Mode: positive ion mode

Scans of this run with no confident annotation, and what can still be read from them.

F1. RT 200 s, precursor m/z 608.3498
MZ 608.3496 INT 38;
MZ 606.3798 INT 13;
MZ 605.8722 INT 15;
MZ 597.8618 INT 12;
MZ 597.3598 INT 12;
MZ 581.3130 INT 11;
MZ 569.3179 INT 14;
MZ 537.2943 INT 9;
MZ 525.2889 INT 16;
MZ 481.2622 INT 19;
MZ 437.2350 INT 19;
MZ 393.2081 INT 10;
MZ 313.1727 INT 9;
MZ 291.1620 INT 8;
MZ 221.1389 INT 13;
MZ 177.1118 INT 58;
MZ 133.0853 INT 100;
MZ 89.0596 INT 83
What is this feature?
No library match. No formula scored well. Small ions: 89.0596 C4H9O2+. Possible markers: 89.0596 (polyethylene glycol unit).

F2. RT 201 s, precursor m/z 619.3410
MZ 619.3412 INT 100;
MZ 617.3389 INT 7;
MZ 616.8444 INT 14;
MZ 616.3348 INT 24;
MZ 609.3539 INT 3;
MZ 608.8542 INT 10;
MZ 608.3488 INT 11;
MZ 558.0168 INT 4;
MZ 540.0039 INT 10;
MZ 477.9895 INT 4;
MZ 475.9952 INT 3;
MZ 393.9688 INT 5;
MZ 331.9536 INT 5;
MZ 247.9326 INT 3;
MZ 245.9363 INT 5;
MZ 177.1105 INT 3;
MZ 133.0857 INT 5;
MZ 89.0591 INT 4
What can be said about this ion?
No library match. No formula scored well. Small ions: 133.0857 C6H13O3+, 89.0591 C4H9O2+. Possible markers: 133.0857 (polyethylene glycol unit), 89.0591 (polyethylene glycol unit).

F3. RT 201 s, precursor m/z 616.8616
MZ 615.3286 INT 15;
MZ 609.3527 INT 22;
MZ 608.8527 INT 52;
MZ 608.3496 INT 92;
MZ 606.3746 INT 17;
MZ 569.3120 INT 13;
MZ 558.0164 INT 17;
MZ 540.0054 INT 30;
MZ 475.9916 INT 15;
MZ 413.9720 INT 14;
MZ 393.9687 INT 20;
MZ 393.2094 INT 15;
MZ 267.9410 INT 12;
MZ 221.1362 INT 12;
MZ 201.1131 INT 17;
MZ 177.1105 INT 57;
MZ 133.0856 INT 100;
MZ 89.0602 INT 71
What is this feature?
Reads as inorganic or metal-containing ion. A better scan would help confirm this. Estimated probability 0.78.

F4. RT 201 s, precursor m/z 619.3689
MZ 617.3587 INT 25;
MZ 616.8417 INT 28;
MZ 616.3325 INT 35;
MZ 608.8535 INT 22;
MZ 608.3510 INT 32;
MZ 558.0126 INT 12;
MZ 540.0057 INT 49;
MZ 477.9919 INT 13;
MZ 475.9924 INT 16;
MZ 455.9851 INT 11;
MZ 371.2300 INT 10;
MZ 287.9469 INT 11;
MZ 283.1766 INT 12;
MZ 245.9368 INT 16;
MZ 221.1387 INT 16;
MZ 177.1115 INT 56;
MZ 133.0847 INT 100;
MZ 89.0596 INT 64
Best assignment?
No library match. No formula scored well. Small ions: 89.0596 C4H9O2+. Possible markers: 89.0596 (polyethylene glycol unit).

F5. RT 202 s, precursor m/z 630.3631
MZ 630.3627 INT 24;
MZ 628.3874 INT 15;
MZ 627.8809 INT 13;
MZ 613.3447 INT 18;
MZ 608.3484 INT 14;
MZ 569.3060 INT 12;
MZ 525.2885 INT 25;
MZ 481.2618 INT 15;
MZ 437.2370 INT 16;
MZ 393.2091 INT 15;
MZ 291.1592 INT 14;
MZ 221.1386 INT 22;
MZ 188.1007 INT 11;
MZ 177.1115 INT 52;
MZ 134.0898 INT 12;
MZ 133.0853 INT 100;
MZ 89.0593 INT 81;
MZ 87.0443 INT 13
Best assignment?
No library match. No formula scored well. Small ions: 133.0853 C6H13O3+, 89.0593 C4H9O2+, 87.0443 C4H7O2+. Possible markers: 133.0853 (polyethylene glycol unit), 89.0593 (polyethylene glycol unit).

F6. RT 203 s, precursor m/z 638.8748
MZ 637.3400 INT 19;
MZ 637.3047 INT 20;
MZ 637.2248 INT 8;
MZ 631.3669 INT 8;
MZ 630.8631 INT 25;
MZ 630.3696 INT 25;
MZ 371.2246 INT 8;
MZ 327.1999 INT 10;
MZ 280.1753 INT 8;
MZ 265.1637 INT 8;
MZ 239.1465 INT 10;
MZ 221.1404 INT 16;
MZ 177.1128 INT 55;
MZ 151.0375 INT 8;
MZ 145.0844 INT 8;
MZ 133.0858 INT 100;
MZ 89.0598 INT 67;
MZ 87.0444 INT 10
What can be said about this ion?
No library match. No formula scored well. Small ions: 133.0858 C6H13O3+, 89.0598 C4H9O2+, 87.0444 C4H7O2+. Possible markers: 133.0858 (polyethylene glycol unit), 89.0598 (polyethylene glycol unit).

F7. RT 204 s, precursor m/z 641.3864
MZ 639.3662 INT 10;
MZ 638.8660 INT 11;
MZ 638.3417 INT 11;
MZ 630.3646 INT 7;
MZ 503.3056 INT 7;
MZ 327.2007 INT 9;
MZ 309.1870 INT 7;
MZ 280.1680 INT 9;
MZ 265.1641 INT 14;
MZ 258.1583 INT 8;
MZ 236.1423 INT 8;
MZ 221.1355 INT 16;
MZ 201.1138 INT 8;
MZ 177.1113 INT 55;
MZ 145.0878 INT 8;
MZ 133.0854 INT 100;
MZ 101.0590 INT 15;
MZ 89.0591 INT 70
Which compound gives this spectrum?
Best ion formula, uncertain: C34H57O11+. A better scan would help confirm this. Estimated probability 0.82.
Peak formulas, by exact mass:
- 327.2007 C14H31O8+
- 265.1641 C12H25O6+
- 177.1113 C8H17O4+
- 133.0854 C6H13O3+
- 101.0590 C5H9O2+
- 89.0591 C4H9O2+

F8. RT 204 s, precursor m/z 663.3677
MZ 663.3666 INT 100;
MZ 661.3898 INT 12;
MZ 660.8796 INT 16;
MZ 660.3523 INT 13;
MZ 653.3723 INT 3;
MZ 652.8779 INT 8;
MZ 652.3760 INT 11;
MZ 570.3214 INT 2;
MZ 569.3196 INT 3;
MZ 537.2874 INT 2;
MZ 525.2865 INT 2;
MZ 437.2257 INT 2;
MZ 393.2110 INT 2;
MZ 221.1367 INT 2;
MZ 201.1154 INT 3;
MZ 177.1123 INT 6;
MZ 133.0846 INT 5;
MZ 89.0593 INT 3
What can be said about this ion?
Best ion formula, uncertain: C34H56NaO11+. Another ion of the same compound would help confirm this.

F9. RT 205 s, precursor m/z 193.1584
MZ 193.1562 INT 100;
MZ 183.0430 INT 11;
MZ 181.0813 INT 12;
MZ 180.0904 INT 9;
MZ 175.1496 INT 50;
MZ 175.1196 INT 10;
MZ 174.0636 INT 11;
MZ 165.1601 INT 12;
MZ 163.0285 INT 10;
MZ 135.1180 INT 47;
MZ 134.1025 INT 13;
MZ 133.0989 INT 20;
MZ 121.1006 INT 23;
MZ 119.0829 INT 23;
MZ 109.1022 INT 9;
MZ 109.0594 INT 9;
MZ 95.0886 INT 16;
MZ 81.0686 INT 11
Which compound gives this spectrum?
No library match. No formula scored well. Small ions: 121.1006 C9H13+.

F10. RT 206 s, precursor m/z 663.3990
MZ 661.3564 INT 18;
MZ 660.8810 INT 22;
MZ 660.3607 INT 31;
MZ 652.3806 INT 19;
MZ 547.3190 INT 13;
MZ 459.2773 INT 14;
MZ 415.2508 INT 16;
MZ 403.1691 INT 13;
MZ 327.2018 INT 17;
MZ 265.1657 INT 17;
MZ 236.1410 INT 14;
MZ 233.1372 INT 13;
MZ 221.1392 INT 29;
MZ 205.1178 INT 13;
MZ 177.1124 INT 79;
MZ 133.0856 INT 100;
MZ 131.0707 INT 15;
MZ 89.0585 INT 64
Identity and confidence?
[M+H]+ of C30H62O13S; a weak lead is CCCCCCCCCCCCOCCOCCOCCOCCOCCOCCOCCOCCOCCOS(=O)(=O)O or something close to it. A better scan would help confirm this. Estimated probability 0.65.
Chance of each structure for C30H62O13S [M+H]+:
- CCCCCCCCCCCCOCCOCCOCCOCCOCCOCCOCCOCCOCCOS(=O)(=O)O: 0.65
- none of these: 0.35
Peak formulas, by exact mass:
- 459.2773 C20H43O11+
- 415.2508 C18H39O10+
- 327.2018 C14H31O8+
- 236.1410 C14H20O3+•
- 233.1372 C11H21O5+
- 177.1124 C8H17O4+
- 133.0856 C6H13O3+
- 131.0707 C6H11O3+
- 89.0585 C4H9O2+

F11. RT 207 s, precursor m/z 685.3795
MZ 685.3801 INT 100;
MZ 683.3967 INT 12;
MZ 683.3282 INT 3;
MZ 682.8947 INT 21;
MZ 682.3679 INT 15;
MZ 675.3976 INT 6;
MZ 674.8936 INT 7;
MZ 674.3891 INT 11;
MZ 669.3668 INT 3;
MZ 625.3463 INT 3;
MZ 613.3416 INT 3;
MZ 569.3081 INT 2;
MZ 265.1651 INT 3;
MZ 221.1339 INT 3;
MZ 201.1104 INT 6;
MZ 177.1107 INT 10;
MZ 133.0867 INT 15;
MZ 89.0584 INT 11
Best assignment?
Best ion formula, uncertain: C30H62NaO13S+. Another ion of the same compound would help confirm this.

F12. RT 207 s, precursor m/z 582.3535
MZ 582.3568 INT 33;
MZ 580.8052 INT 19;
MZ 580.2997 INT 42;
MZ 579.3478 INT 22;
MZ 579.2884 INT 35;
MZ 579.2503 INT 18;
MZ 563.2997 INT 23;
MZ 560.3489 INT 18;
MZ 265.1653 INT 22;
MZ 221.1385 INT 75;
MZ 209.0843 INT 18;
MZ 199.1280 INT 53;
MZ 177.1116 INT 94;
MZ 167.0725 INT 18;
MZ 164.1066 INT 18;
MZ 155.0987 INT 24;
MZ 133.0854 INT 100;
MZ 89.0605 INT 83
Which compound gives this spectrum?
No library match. No formula scored well. Small ions: 164.1066 C10H14NO+, 133.0854 C6H13O3+. Possible markers: 133.0854 (polyethylene glycol unit).

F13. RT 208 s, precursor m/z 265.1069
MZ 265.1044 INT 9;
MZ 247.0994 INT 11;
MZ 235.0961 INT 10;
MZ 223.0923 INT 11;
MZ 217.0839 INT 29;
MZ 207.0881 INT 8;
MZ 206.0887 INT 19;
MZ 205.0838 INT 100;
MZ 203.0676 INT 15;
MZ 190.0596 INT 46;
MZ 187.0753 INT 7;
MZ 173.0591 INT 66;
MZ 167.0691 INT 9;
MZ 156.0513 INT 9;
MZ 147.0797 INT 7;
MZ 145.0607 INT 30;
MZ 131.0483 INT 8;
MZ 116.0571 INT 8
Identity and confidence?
Best ion formula, uncertain: C14H17O5+. A better scan would help confirm this. Much of the strong signal is not assigned to this ion.

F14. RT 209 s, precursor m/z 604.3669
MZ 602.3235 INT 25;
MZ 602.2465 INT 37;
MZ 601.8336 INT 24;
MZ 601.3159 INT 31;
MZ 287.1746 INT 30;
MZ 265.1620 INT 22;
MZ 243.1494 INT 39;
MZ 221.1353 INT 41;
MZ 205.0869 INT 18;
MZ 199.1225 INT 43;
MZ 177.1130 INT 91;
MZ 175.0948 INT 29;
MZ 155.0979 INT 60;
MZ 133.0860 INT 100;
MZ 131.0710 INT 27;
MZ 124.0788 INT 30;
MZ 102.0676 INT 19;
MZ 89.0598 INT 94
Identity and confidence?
Ion formula C30H54NO11+; adduct and structure open. A better scan would help confirm this.

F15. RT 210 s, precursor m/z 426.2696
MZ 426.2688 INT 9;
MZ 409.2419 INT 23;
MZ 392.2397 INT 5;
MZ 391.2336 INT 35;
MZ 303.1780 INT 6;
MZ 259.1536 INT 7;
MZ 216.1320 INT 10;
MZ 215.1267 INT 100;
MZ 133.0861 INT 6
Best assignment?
Ion C19H40NO9+, likely [M+NH4]+ of C19H36O9; structure open. A better scan would help confirm this. Estimated probability 0.83.
Chance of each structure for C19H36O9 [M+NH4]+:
- O=C(O)CCCCCCCC(=O)OCCOCCOCCOCCOCCO (in silico): 0.16
- none of these: 0.84
Peak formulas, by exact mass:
- 426.2688 precursor
- 409.2419 C19H37O9+ loss of NH3
- 215.1267 C11H19O4+
- 133.0861 C6H13O3+

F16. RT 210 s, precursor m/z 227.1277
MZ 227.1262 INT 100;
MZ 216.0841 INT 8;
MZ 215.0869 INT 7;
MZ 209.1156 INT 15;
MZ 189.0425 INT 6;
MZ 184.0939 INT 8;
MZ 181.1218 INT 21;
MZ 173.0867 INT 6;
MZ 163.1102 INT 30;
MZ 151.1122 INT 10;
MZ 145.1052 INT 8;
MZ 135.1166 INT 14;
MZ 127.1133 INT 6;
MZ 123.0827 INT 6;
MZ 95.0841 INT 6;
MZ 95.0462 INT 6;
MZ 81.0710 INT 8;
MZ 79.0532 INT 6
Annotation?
Ion formula C12H19O4+; adduct and structure open.

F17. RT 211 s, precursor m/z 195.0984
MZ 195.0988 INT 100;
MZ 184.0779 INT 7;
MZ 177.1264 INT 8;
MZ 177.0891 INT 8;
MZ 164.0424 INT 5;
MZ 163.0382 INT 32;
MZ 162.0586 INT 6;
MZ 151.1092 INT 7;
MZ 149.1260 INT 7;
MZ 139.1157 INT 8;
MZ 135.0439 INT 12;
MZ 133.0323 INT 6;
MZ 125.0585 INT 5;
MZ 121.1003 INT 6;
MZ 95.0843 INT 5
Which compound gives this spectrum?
Best ion formula, uncertain: C9H16NaO3+. A better scan would help confirm this.

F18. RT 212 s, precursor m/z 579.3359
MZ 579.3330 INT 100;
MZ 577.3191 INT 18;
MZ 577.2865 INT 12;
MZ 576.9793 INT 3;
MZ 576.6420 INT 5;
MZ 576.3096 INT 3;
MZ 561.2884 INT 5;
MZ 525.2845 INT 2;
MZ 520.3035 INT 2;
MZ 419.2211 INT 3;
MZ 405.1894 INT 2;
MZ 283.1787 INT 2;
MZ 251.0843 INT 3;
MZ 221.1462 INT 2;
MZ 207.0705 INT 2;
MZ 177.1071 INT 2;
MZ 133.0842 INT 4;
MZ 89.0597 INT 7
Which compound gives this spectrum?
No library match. No formula scored well. Small ions: 89.0597 C4H9O2+. Possible markers: 89.0597 (polyethylene glycol unit).

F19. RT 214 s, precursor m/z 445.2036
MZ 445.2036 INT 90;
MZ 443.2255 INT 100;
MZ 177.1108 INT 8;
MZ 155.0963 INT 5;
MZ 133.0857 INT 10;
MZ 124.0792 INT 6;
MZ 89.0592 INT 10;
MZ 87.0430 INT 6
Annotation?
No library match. No formula scored well. Small ions: 133.0857 C6H13O3+, 89.0592 C4H9O2+, 87.0430 C4H7O2+.

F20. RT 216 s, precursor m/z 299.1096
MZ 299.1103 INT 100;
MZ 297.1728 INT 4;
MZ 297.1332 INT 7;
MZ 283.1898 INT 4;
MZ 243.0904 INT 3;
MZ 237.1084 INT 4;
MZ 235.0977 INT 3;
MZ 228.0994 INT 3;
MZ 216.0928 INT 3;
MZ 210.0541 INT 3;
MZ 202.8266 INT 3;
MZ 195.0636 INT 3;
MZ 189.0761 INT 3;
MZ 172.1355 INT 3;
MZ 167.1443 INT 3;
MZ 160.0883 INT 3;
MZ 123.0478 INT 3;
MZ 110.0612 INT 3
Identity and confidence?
Best ion formula, uncertain: C12H20NaO7+. A better scan would help confirm this.

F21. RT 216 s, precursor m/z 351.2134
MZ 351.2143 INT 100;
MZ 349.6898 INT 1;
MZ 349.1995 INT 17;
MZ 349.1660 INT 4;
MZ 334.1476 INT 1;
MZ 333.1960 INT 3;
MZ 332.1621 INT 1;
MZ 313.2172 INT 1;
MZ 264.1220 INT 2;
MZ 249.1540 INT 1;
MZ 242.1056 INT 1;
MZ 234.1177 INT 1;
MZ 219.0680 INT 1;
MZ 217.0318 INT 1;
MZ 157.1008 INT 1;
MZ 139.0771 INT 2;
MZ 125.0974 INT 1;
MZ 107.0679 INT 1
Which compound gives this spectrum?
Best ion formula, uncertain: C18H32NaO5+. A better scan would help confirm this.

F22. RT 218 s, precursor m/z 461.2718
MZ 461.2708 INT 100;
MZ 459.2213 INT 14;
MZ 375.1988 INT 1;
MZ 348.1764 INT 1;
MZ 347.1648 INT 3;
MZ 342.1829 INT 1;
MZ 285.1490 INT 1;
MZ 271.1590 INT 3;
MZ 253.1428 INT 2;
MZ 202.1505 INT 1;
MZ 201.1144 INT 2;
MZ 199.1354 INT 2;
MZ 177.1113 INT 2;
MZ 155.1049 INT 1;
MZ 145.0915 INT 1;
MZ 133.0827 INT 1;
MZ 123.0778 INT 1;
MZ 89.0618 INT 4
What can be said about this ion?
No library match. No formula scored well.

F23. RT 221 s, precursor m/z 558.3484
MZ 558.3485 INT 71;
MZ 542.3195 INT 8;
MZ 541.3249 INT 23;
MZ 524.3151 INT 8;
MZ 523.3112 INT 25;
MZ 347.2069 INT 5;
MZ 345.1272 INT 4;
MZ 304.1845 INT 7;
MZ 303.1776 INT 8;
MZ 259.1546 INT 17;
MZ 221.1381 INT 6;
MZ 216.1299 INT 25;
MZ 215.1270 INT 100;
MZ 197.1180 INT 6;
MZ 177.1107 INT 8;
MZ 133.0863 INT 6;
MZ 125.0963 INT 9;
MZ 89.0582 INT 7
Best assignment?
Best ion formula, uncertain: C25H52NO12+. Another ion of the same compound would help confirm this. Estimated probability 0.84.
Peak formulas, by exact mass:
- 558.3485 precursor
- 523.3112 C25H47O11+ loss of H2O + NH3
- 221.1381 C10H21O5+
- 215.1270 C11H19O4+
- 177.1107 C8H17O4+
- 133.0863 C6H13O3+
- 125.0963 C8H13O+

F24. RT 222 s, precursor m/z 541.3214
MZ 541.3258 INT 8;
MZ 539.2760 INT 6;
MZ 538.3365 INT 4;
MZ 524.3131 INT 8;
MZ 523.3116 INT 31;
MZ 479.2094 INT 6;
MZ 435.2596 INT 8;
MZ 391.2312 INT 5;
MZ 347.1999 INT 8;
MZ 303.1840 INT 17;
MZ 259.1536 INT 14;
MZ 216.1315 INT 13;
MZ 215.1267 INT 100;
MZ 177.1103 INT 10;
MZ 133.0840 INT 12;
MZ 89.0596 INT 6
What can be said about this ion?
Best ion formula, uncertain: C25H49O12+. A better scan would help confirm this. Estimated probability 0.69.
Chance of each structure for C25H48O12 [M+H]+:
- O=C(O)CCCCCCCC(=O)OCCOCCOCCOCCOCCOCCOCCOCCO (in silico): 0.11
- none of these: 0.89
Peak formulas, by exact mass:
- 541.3258 precursor
- 523.3116 C25H47O11+ loss of H2O
- 391.2312 C19H35O8+
- 259.1536 C13H23O5+
- 215.1267 C11H19O4+
- 89.0596 C4H9O2+

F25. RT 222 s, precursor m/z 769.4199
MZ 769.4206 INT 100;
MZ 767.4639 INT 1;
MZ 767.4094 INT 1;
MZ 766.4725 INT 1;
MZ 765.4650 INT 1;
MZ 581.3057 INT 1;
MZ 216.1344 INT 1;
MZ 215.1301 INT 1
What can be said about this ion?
Best ion formula, uncertain: C34H66NaO17+. Another ion of the same compound would help confirm this.
